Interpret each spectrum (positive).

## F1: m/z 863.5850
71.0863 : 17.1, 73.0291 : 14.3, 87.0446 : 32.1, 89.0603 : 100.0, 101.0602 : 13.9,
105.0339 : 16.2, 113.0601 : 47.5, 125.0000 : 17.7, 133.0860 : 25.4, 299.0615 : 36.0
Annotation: Low-mass fragments fit 89.0603 C4H9O2+, 87.0446 C4H7O2+, 73.0291 C3H5O2+, 71.0863 C5H11+. No formula scored well. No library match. RT = 34.9 min

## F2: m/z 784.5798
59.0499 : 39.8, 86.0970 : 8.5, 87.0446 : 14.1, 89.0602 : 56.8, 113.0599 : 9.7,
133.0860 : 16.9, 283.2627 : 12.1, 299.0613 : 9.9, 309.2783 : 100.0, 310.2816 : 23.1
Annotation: Low-mass fragments fit 89.0602 C4H9O2+, 87.0446 C4H7O2+, 86.0970 C5H12N+, 59.0499 C3H7O+. No formula scored well. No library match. RT = 34.9 min

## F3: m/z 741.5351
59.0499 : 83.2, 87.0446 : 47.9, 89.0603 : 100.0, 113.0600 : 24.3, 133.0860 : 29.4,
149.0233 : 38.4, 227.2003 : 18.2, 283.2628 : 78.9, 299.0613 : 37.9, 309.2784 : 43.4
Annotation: Low-mass fragments fit 89.0603 C4H9O2+, 87.0446 C4H7O2+, 59.0499 C3H7O+. No formula scored well. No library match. RT = 35.0 min

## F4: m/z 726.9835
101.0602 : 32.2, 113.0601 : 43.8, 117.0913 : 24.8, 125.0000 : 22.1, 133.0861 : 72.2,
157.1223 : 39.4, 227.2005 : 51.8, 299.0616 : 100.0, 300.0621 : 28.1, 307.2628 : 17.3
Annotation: No formula scored well. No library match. RT = 35.0 min

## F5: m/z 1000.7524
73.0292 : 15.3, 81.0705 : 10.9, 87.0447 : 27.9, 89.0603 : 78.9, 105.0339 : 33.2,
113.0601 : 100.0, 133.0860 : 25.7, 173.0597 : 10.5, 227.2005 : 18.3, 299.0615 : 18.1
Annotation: Low-mass fragments fit 89.0603 C4H9O2+, 87.0447 C4H7O2+, 81.0705 C6H9+, 73.0292 C3H5O2+. No formula scored well. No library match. RT = 35.0 min

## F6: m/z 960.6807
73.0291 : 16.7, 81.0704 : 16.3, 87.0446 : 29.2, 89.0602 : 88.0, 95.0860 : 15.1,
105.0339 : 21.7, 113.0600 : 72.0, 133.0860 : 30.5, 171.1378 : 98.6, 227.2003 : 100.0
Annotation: Low-mass fragments fit 89.0602 C4H9O2+, 87.0446 C4H7O2+, 73.0291 C3H5O2+. No formula scored well. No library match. RT = 35.1 min

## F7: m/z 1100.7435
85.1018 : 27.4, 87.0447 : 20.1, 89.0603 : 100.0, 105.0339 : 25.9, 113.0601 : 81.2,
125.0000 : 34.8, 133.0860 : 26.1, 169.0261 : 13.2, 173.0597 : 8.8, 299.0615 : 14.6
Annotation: Low-mass fragments fit 89.0603 C4H9O2+, 87.0447 C4H7O2+, 85.1018 C6H13+. No formula scored well. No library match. RT = 35.1 min

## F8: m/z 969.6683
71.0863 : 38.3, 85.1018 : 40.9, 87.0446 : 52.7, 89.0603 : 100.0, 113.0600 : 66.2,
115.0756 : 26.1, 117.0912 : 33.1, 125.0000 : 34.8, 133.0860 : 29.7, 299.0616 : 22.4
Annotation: Low-mass fragments fit 89.0603 C4H9O2+, 87.0446 C4H7O2+, 85.1018 C6H13+, 71.0863 C5H11+. No formula scored well. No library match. RT = 35.1 min

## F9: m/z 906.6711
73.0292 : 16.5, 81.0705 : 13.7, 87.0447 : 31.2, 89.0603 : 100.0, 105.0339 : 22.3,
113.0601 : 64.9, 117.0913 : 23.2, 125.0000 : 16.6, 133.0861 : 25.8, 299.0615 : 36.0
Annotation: Low-mass fragments fit 89.0603 C4H9O2+, 87.0447 C4H7O2+, 81.0705 C6H9+, 73.0292 C3H5O2+. No formula scored well. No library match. RT = 35.1 min

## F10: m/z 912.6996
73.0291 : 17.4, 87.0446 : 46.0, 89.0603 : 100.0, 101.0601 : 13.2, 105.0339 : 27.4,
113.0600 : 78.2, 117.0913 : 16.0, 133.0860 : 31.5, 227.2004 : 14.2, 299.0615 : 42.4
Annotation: Low-mass fragments fit 89.0603 C4H9O2+, 87.0446 C4H7O2+, 73.0291 C3H5O2+. No formula scored well. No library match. RT = 35.2 min

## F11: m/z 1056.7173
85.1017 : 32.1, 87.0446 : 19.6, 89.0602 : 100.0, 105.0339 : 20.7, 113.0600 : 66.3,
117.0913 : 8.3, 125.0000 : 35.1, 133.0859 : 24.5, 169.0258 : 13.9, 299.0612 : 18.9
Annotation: Low-mass fragments fit 89.0602 C4H9O2+, 87.0446 C4H7O2+, 85.1017 C6H13+. No formula scored well. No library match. RT = 35.2 min

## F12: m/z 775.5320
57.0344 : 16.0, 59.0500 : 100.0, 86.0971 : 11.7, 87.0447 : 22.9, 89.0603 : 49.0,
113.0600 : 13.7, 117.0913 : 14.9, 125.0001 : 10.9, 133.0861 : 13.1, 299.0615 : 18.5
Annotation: Low-mass fragments fit 89.0603 C4H9O2+, 87.0447 C4H7O2+, 86.0971 C5H12N+, 59.0500 C3H7O+, 57.0344 C3H5O+. No formula scored well. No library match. RT = 35.2 min

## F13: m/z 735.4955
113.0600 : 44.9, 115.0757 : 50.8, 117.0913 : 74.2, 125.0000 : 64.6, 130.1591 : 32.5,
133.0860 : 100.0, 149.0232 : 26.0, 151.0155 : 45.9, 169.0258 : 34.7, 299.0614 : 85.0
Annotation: Low-mass fragments fit 130.1591 C8H20N+. No formula scored well. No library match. RT = 35.2 min

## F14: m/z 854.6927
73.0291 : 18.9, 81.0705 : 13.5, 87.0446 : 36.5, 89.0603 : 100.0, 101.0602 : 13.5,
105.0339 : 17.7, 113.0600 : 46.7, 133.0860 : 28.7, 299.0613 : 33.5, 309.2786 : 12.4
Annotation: Low-mass fragments fit 89.0603 C4H9O2+, 87.0446 C4H7O2+, 81.0705 C6H9+, 73.0291 C3H5O2+. No formula scored well. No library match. RT = 35.2 min

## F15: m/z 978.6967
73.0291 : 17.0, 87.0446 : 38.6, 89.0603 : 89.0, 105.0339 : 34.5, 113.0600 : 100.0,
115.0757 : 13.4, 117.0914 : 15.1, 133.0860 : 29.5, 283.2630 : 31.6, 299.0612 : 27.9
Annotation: Low-mass fragments fit 89.0603 C4H9O2+, 87.0446 C4H7O2+, 73.0291 C3H5O2+. No formula scored well. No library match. RT = 35.2 min

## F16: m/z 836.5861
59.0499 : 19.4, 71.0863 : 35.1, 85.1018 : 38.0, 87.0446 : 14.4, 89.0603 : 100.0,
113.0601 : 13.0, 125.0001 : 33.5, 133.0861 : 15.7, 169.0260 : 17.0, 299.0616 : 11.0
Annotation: Low-mass fragments fit 89.0603 C4H9O2+, 87.0446 C4H7O2+, 85.1018 C6H13+, 71.0863 C5H11+, 59.0499 C3H7O+. No formula scored well. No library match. RT = 35.3 min

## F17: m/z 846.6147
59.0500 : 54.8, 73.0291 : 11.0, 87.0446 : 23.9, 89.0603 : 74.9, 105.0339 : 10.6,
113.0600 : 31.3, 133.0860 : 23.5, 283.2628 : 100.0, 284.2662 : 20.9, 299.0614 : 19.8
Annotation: Low-mass fragments fit 89.0603 C4H9O2+, 87.0446 C4H7O2+, 73.0291 C3H5O2+, 59.0500 C3H7O+. No formula scored well. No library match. RT = 35.3 min

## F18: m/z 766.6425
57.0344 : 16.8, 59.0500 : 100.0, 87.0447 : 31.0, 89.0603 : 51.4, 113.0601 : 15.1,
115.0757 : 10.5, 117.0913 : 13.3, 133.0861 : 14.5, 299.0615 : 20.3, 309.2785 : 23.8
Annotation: Low-mass fragments fit 89.0603 C4H9O2+, 87.0447 C4H7O2+, 59.0500 C3H7O+, 57.0344 C3H5O+. No formula scored well. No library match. RT = 35.3 min

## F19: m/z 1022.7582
73.0291 : 17.0 "C3H5O2+", 81.0705 : 12.2 "C6H9+", 87.0447 : 31.9 "C4H7O2+", 89.0603 : 71.6 "C4H9O2+", 105.0339 : 32.4 "C7H5O+",
113.0601 : 100.0 "C6H9O2+", 115.0756 : 14.9 "C6H11O2+", 117.0914 : 23.2 "C6H13O2+", 133.0861 : 24.4, 299.0615 : 17.0
Annotation: Tentative composition C51H108NO18+. This spectrum alone may not be enough to confirm it. (p = 0.59). RT = 35.4 min

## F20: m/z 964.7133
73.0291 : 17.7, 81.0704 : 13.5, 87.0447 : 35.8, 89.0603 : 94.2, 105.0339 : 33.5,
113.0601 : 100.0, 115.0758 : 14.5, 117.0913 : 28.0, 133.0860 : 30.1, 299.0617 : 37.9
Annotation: Low-mass fragments fit 89.0603 C4H9O2+, 87.0447 C4H7O2+, 73.0291 C3H5O2+. No formula scored well. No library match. RT = 35.4 min

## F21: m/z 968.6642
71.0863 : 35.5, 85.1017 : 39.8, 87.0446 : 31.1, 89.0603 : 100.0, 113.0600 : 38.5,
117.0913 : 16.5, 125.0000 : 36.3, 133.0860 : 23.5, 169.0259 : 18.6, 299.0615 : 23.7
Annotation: Low-mass fragments fit 89.0603 C4H9O2+, 87.0446 C4H7O2+, 85.1017 C6H13+, 71.0863 C5H11+. No formula scored well. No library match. RT = 35.4 min

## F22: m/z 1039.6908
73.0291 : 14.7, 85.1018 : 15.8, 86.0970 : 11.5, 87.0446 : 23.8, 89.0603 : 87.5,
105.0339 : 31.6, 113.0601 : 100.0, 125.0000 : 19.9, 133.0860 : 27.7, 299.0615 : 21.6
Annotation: Low-mass fragments fit 89.0603 C4H9O2+, 87.0446 C4H7O2+, 86.0970 C5H12N+, 85.1018 C6H13+, 73.0291 C3H5O2+. No formula scored well. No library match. RT = 35.4 min

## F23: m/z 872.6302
87.0447 : 31.0 "C4H7O2+", 89.0603 : 100.0 "C4H9O2+", 101.0601 : 31.3 "C5H9O2+", 113.0600 : 40.8 "C6H9O2+", 133.0861 : 29.9,
171.1380 : 83.3 "C10H19O2+", 199.1693 : 92.1 "C12H23O2+", 227.2005 : 84.0 "C14H27O2+", 299.0615 : 38.5, 309.2785 : 61.8 "C20H37O2+"
Annotation: Tentative composition C44H90NO15+. This spectrum alone may not be enough to confirm it. (p = 0.61). RT = 35.5 min.
Chance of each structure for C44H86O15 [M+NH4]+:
- 11% CCCCCCCCC=CCCCCCCCC(=O)OCCOCCOCCOCCOCCOCCOCCOCCOCCOCCOCCOCCOCCO (in silico)
- 89% none of these

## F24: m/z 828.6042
115.0757 : 52.3 "C6H11O2+", 117.0914 : 53.5 "C6H13O2+", 133.0861 : 56.1, 175.1329 : 30.3 "C9H19O3+", 283.2629 : 58.4 "C18H35O2+",
285.0089 : 21.3 "C7H9O12+", 299.0616 : 100.0, 300.0621 : 29.9, 309.2786 : 70.1 "C20H37O2+", 310.2819 : 52.0
Annotation: Likely formula C42H82O14 ([M+NH4]+, ion C42H86NO14+). A better scan would help confirm this. (p = 0.70). RT = 35.5 min.
Chance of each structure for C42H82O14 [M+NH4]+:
- 25% CCCCCCCCC=CCCCCCCCC(=O)OCCOCCOCCOCCOCCOCCOCCOCCOCCOCCOCCOCCO
- 6% CCCCCCCCC=CCCCCCCCC(=O)C(O)COCCOCCOCCOCCOCCOCCOCCOCCOCCOCCOCCO
- 69% none of these

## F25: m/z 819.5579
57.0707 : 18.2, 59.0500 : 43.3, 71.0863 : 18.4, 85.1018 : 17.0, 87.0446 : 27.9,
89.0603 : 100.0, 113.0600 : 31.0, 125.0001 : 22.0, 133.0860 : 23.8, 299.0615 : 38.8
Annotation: Low-mass fragments fit 89.0603 C4H9O2+, 87.0446 C4H7O2+, 85.1018 C6H13+, 71.0863 C5H11+, 59.0500 C3H7O+, 57.0707 C4H9+. No formula scored well. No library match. RT = 35.5 min

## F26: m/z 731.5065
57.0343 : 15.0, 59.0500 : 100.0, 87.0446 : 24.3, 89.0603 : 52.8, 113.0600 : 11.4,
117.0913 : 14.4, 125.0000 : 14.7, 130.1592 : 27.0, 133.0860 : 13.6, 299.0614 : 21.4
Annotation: Low-mass fragments fit 130.1592 C8H20N+, 89.0603 C4H9O2+, 87.0446 C4H7O2+, 59.0500 C3H7O+, 57.0343 C3H5O+. No formula scored well. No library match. RT = 35.5 min

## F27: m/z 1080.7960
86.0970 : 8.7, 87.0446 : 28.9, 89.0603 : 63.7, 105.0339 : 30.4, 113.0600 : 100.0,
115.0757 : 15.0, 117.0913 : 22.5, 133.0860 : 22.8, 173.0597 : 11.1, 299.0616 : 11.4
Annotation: Low-mass fragments fit 89.0603 C4H9O2+, 87.0446 C4H7O2+, 86.0970 C5H12N+. No formula scored well. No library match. RT = 35.5 min

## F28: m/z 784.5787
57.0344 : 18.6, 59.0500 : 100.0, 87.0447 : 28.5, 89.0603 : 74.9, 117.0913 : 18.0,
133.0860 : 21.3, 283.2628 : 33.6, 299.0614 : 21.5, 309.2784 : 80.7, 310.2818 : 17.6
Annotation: Low-mass fragments fit 89.0603 C4H9O2+, 87.0447 C4H7O2+, 59.0500 C3H7O+, 57.0344 C3H5O+. No formula scored well. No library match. RT = 35.5 min

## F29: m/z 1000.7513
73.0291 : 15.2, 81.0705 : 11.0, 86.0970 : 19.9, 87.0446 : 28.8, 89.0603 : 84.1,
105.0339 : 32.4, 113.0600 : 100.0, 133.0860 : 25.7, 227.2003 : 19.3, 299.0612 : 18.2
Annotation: Low-mass fragments fit 89.0603 C4H9O2+, 87.0446 C4H7O2+, 86.0970 C5H12N+, 81.0705 C6H9+, 73.0291 C3H5O2+. No formula scored well. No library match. RT = 35.5 min

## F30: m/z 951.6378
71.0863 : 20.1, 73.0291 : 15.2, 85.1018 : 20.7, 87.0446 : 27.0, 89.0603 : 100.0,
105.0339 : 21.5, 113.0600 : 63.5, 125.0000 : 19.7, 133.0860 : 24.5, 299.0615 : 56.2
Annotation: Low-mass fragments fit 89.0603 C4H9O2+, 87.0446 C4H7O2+, 85.1018 C6H13+, 73.0291 C3H5O2+, 71.0863 C5H11+. No formula scored well. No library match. RT = 35.5 min

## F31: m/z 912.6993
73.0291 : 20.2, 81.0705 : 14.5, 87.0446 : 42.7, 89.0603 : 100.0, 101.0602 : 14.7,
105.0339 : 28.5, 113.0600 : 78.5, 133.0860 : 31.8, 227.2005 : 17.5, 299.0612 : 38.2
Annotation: Low-mass fragments fit 89.0603 C4H9O2+, 87.0446 C4H7O2+, 81.0705 C6H9+, 73.0291 C3H5O2+. No formula scored well. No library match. RT = 35.6 min

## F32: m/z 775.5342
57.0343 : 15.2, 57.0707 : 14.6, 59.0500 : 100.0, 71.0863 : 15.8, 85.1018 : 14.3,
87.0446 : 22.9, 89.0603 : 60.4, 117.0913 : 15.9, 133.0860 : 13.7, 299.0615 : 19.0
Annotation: Low-mass fragments fit 89.0603 C4H9O2+, 87.0446 C4H7O2+, 85.1018 C6H13+, 71.0863 C5H11+, 59.0500 C3H7O+, 57.0707 C4H9+, 57.0343 C3H5O+. No formula scored well. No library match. RT = 35.6 min

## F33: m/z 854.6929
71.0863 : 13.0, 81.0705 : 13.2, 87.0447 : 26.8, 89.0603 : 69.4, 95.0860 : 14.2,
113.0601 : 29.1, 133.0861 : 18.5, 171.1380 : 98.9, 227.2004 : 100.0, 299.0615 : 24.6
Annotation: Low-mass fragments fit 89.0603 C4H9O2+, 87.0447 C4H7O2+, 81.0705 C6H9+, 71.0863 C5H11+. No formula scored well. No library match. RT = 35.6 min

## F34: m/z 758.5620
59.0499 : 22.7 "C3H7O+", 87.0446 : 11.2 "C4H7O2+", 89.0603 : 40.8 "C4H9O2+", 101.0601 : 13.2 "C5H9O2+", 113.0600 : 6.5 "C6H9O2+",
133.0860 : 12.3, 227.2002 : 8.6 "C14H27O2+", 283.2628 : 100.0 "C18H35O2+", 284.2662 : 20.2, 299.0613 : 12.0
Annotation: Tentatively CCCCCCCCCCCCCCCC(=O)OCCOCCOCCOCCOCCOCCOCCOCCOCCOCCOCCO or a related isomer (C38H76O13, [M+NH4]+). (p = 0.64). RT = 35.6 min.
Chance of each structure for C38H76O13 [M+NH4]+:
- 64% CCCCCCCCCCCCCCCC(=O)OCCOCCOCCOCCOCCOCCOCCOCCOCCOCCOCCO
- 36% none of these

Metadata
Organism: Theonella swinhoei
MS platform: Q Exactive
Study design: Extracts of whole Theonella swinhoei (yellow chemotype) sponge were compared with two Entotheonella-enriched cell fractions obtained by differential centrifugation. The aim is to link the sponge's polyketides and modified peptides to the Entotheonella symbiont.
Strain: yellow chemotype
Title: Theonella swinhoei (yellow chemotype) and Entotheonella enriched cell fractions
